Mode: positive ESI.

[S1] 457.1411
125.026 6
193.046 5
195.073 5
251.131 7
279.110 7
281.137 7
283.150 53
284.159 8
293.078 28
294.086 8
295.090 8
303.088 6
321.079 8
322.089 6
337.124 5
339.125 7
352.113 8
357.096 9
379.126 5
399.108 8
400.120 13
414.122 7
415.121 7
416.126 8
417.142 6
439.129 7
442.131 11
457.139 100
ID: Neutral losses: H2O to 439.129, C6H10O5 to 295.090. Candidate ion formulas, none certain: C18H25N4O8S+ (score 0.32, explains 100%). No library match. RT 1.7 min.

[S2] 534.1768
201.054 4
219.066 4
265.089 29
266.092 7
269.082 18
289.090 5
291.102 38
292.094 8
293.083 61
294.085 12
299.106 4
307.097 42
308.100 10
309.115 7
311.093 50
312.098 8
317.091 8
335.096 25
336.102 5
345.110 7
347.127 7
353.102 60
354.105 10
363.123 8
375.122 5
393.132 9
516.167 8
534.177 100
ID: Neutral losses: H2O to 516.167. Candidate ion formulas, none certain: C29H28NO9+ (score 0.45, explains 100%); C27H29NNaO9+ (score 0.22, explains 100%). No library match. RT 1.8 min.

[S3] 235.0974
91.055 8 C7H7+
107.046 9
115.055 10 C9H7+
117.069 11 C9H9+
120.081 8
128.060 100
129.063 23
132.054 7
141.072 9
142.071 10
143.084 39 C11H11+ (C2H4O4 lost)
145.066 16 C10H9O+ (C3H6O3 lost)
147.078 17
152.063 8
153.068 11 C12H9+ (CH6O4 lost)
156.053 13
157.063 8 C11H9O+ (C2H6O3 lost)
171.081 87 C12H11O+ (CH2O2 + H2O lost)
172.084 10
174.068 8
175.077 17 C11H11O2+ (C2H4O2 lost)
176.080 8
189.091 75 C12H13O2+ (CH2O2 lost)
190.092 11
199.078 44 C13H11O2+ (2 H2O lost)
202.068 7
217.086 67 C13H13O3+ (H2O lost)
218.091 17
ID: Likely formula C13H14O4 ([M+H]+, ion C13H15O4+). RT 1.9 min.

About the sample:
Organism or sample type: Streptomyces sp. QL37
Acquired on: microTOF LC
Preparation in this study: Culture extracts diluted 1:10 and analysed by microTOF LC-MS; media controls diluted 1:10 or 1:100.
Medium: minimal medium (MM)
Genotype: knockout of lugS
Dataset: Streptomyces species QL37 standards
